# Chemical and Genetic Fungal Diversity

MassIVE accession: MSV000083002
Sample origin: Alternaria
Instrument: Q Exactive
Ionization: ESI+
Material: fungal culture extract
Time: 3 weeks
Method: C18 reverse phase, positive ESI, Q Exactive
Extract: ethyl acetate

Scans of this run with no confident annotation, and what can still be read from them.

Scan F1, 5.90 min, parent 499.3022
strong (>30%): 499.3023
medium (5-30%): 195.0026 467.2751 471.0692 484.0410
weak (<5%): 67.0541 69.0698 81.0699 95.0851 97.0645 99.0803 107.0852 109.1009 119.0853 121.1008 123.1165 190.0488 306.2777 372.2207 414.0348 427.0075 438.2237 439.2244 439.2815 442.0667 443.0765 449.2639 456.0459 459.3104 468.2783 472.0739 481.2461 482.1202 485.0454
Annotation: The ion is C28H44NaO6+. This scan alone may not settle the call.

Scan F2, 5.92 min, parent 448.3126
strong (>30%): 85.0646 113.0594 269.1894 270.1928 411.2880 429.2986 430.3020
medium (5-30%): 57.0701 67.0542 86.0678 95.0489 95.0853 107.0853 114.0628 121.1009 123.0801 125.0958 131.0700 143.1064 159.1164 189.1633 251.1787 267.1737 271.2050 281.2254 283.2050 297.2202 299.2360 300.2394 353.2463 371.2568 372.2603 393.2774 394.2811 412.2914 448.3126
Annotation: Ion formula probably C27H43O5+. The selected precursor is its M+1 isotope peak. Confidence 0.76.

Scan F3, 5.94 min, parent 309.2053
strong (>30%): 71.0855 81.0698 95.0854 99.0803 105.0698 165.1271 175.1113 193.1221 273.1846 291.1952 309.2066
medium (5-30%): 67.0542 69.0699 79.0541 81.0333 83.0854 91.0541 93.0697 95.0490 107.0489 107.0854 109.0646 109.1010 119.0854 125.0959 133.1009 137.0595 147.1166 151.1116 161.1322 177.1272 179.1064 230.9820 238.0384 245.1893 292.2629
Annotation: Tentatively the lipid FA 18:4;O2 (C18H28O4, [M+H]+). Confidence 0.66.
Peak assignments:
  67.0542 C5H7+
  69.0699 C5H9+
  71.0855 C5H11+
  79.0541 C6H7+
  81.0333 C5H5O+
  81.0698 C6H9+
  83.0854 C6H11+
  91.0541 C7H7+
  93.0697 C7H9+
  95.0490 C6H7O+
  95.0854 C7H11+
  99.0803 C6H11O+
  105.0698 C8H9+
  107.0489 C7H7O+
  107.0854 C8H11+
  109.0646 C7H9O+
  109.1010 C8H13+
  119.0854 C9H11+ (C9H18O4 lost)
  125.0959 C8H13O+ (C10H16O3 lost)
  133.1009 C10H13+ (C8H16O4 lost)
  137.0595 C8H9O2+ (C10H20O2 lost)
  147.1166 C11H15+ (C7H14O4 lost)
  151.1116 C10H15O+ (C8H14O3 lost)
  161.1322 C12H17+ (C6H12O4 lost)
  165.1271 C11H17O+ (C7H12O3 lost)
  175.1113 C12H15O+ (C6H14O3 lost)
  177.1272 C12H17O+ (C6H12O3 lost)
  179.1064 C11H15O2+ (C7H14O2 lost)
  193.1221 C12H17O2+ (C6H12O2 lost)
  245.1893 C17H25O+ (CH2O2 + H2O lost)
  273.1846 C18H25O2+ (2 H2O lost)
  291.1952 C18H27O3+ (H2O lost)
  309.2066 precursor

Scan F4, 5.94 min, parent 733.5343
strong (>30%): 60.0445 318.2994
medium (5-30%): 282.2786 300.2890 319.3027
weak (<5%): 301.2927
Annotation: Fragments with one fitting formula: 60.0445 C2H6NO+. Ranked ion formulas (unconfirmed): C42H73N2O8+, score 0.26.

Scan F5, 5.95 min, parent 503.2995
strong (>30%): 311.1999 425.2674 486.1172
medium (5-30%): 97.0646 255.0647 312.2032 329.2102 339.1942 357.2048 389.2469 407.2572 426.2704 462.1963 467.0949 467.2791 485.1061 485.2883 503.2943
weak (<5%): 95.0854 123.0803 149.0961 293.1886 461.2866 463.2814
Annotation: Ion C29H43O7+, likely [M+H]+ of C29H42O7; structure open. Confidence 0.72.
Peak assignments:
  95.0854 C7H11+
  97.0646 C6H9O+
  123.0803 C8H11O+
  149.0961 C10H13O+
  255.0647 C15H11O4+
  293.1886 C21H25O+
  311.1999 C21H27O2+ (C8H16O5 lost)
  329.2102 C21H29O3+ (C8H14O4 lost)
  339.1942 C22H27O3+ (C7H16O4 lost)
  357.2048 C22H29O4+ (C7H14O3 lost)
  389.2469 C27H33O2+ (C2H10O5 lost)
  407.2572 C27H35O3+ (C2H8O4 lost)
  425.2674 C27H37O4+ (C2H6O3 lost)
  467.2791 C29H39O5+ (2 H2O lost)
  485.2883 C29H41O6+ (H2O lost)
  503.2943 precursor

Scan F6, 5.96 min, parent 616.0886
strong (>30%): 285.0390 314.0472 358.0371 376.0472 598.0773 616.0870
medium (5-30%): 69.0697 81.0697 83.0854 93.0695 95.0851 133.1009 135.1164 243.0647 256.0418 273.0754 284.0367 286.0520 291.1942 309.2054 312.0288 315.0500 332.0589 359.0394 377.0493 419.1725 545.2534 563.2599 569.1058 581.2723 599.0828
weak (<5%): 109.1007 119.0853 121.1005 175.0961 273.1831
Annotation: Losses from the precursor: H2O to 598.0773. Fragments with one fitting formula: 135.1164 C10H15+, 133.1009 C10H13+, 95.0851 C7H11+, 93.0695 C7H9+, 83.0854 C6H11+, 81.0697 C6H9+, 69.0697 C5H9+. Ranked ion formulas (unconfirmed): C29H23NNaO11S+, score 0.25.

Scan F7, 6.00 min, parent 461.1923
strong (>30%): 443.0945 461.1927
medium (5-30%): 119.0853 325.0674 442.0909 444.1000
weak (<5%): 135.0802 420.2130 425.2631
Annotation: Ion formula probably C26H30NaO6+. This scan alone may not settle the call.

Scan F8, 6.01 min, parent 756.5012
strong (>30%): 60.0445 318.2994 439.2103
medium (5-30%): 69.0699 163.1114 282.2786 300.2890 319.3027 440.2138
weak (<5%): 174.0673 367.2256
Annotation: Fragments with one fitting formula: 163.1114 C11H15O+, 69.0699 C5H9+, 60.0445 C2H6NO+.

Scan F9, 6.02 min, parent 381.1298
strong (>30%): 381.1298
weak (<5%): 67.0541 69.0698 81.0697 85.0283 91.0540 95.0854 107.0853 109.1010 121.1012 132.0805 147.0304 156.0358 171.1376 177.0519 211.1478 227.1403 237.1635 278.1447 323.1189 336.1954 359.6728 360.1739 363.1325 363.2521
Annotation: Ion C20H22NaO6+, likely [M+Na]+ of C20H22O6; structure open.

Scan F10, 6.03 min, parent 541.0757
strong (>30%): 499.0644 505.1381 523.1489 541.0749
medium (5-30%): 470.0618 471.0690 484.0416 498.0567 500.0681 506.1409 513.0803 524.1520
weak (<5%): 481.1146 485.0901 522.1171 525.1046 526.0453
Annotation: Ion C29H17O11+, likely [M+H]+ of C29H16O11; structure open.

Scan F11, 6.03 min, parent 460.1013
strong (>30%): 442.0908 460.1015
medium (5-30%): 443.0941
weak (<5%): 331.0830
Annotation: Ion formula probably C25H18NO8+. Confidence 0.66.
Candidates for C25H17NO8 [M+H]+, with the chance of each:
  0.10 COc1cc2oc3c(O)c4c(c(O)c3c(=O)c2cc1O)-c1c(cc2cc[nH]c(=O)c2c1O)CC4 (in silico)
  0.90 other
Peak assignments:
  442.0908 C25H16NO7+ (H2O lost)
  460.1015 precursor

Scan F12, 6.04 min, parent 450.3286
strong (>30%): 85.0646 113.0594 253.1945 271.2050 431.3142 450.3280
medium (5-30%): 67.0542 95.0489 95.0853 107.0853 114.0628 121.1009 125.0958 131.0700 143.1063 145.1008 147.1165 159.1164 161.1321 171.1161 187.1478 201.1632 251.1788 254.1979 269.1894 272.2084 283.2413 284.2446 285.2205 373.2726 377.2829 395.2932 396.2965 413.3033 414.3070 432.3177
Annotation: Fragments with one fitting formula: 171.1161 C13H15+, 161.1321 C12H17+, 159.1164 C12H15+, 147.1165 C11H15+, 145.1008 C11H13+, 143.1063 C8H15O2+, 131.0700 C6H11O3+, 125.0958 C8H13O+, 113.0594 C6H9O2+, 107.0853 C8H11+, 95.0853 C7H11+, 95.0489 C6H7O+, 85.0646 C5H9O+, 67.0542 C5H7+.

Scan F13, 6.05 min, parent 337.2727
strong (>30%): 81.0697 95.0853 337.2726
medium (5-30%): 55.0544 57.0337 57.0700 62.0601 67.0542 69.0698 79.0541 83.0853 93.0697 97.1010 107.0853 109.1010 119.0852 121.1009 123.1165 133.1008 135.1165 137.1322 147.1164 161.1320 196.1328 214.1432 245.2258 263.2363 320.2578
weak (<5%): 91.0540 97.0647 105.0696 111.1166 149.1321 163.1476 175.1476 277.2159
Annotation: Tentatively the lipid MG 18:2 (C21H38O4, [M+H-H2O]+). Confidence 0.69.
Peak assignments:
  55.0544 C4H7+
  57.0337 C3H5O+
  57.0700 C4H9+
  67.0542 C5H7+
  69.0698 C5H9+
  79.0541 C6H7+
  81.0697 C6H9+
  83.0853 C6H11+
  91.0540 C7H7+
  93.0697 C7H9+
  95.0853 C7H11+
  97.0647 C6H9O+
  97.1010 C7H13+
  105.0696 C8H9+
  107.0853 C8H11+
  109.1010 C8H13+
  111.1166 C8H15+
  119.0852 C9H11+
  123.1165 C9H15+
  133.1008 C10H13+
  135.1165 C10H15+
  137.1322 C10H17+
  147.1164 C11H15+ (C10H22O3 lost)
  149.1321 C11H17+ (C10H20O3 lost)
  161.1320 C12H17+ (C9H20O3 lost)
  163.1476 C12H19+ (C9H18O3 lost)
  175.1476 C13H19+ (C8H18O3 lost)
  245.2258 C18H29+ (C3H8O3 lost)
  263.2363 C18H31O+ (C3H6O2 lost)
  277.2159 C18H29O2+ (C3H8O lost)
  337.2726 precursor

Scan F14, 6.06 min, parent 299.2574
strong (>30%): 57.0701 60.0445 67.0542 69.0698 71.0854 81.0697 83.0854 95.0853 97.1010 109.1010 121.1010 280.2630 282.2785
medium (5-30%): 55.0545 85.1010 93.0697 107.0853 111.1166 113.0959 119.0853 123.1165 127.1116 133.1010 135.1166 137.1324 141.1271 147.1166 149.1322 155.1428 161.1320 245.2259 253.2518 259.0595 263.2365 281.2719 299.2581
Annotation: Ion C18H35O3+, likely [M+H]+ of C18H34O3; structure open. Confidence 0.74.
Candidates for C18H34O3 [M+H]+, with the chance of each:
  0.08 FA 18:1+1O, CCCCCCCCC1OC1CCCCCCCC(=O)O
  0.92 other
Peak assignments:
  55.0545 C4H7+
  57.0701 C4H9+
  67.0542 C5H7+
  69.0698 C5H9+
  71.0854 C5H11+
  81.0697 C6H9+
  83.0854 C6H11+
  85.1010 C6H13+
  93.0697 C7H9+
  95.0853 C7H11+
  97.1010 C7H13+
  107.0853 C8H11+ (C10H24O3 lost)
  109.1010 C8H13+ (C10H22O3 lost)
  111.1166 C8H15+ (C10H20O3 lost)
  113.0959 C7H13O+ (C11H22O2 lost)
  119.0853 C9H11+ (C9H24O3 lost)
  123.1165 C9H15+ (C9H20O3 lost)
  127.1116 C8H15O+ (C10H20O2 lost)
  133.1010 C10H13+ (C8H22O3 lost)
  135.1166 C10H15+ (C8H20O3 lost)
  137.1324 C10H17+ (C8H18O3 lost)
  141.1271 C9H17O+ (C9H18O2 lost)
  147.1166 C11H15+ (C7H20O3 lost)
  149.1322 C11H17+ (C7H18O3 lost)
  155.1428 C10H19O+ (C8H16O2 lost)
  161.1320 C12H17+ (C6H18O3 lost)
  245.2259 C18H29+ (3 H2O lost)
  253.2518 C17H33O+ (CH2O2 lost)
  263.2365 C18H31O+ (2 H2O lost)
  299.2581 precursor

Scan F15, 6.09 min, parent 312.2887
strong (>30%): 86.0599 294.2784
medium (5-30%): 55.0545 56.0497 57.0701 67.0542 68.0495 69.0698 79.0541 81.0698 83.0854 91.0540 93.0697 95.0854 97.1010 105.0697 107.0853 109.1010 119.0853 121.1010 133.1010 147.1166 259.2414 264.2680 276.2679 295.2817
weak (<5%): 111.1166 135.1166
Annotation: Tentatively the lipid SPB 19:2;O2 (C19H37NO2, [M+H]+). Confidence 0.88.
Peak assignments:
  55.0545 C4H7+
  56.0497 C3H6N+
  57.0701 C4H9+
  67.0542 C5H7+
  68.0495 C4H6N+
  69.0698 C5H9+
  79.0541 C6H7+
  81.0698 C6H9+
  83.0854 C6H11+
  86.0599 C4H8NO+
  91.0540 C7H7+
  93.0697 C7H9+
  95.0854 C7H11+
  97.1010 C7H13+
  105.0697 C8H9+
  107.0853 C8H11+
  109.1010 C8H13+
  111.1166 C8H15+
  119.0853 C9H11+ (C10H27NO2 lost)
  133.1010 C10H13+ (C9H25NO2 lost)
  135.1166 C10H15+ (C9H23NO2 lost)
  147.1166 C11H15+ (C8H23NO2 lost)
  259.2414 C19H31+ (2 H2O + NH3 lost)
  264.2680 C18H34N+ (CH4O2 lost)
  276.2679 C19H34N+ (2 H2O lost)
  294.2784 C19H36NO+ (H2O lost)

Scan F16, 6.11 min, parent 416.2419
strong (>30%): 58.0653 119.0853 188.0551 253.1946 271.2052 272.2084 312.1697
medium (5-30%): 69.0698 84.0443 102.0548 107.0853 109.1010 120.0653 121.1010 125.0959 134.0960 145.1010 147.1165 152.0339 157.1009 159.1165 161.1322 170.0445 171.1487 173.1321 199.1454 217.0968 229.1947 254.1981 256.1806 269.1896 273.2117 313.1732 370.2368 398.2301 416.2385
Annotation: Ion C24H34NO5+, likely [M+H]+ of C24H33NO5; structure open. This scan alone may not settle the call. Confidence 0.76.
Peak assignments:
  58.0653 C3H8N+
  69.0698 C5H9+
  84.0443 C4H6NO+
  102.0548 C4H8NO2+
  107.0853 C8H11+
  109.1010 C8H13+
  119.0853 C9H11+
  120.0653 C4H10NO3+
  125.0959 C8H13O+
  134.0960 C9H12N+
  145.1010 C11H13+
  147.1165 C11H15+
  152.0339 C7H6NO3+
  157.1009 C12H13+
  159.1165 C12H15+
  161.1322 C12H17+
  170.0445 C7H8NO4+
  173.1321 C13H17+
  188.0551 C7H10NO5+
  229.1947 C17H25+ (C7H9NO5 lost)
  253.1946 C19H25+ (C5H9NO5 lost)
  269.1896 C19H25O+ (C5H9NO4 lost)
  271.2052 C19H27O+ (C5H7NO4 lost)
  370.2368 C23H32NO3+ (CH2O2 lost)
  416.2385 precursor
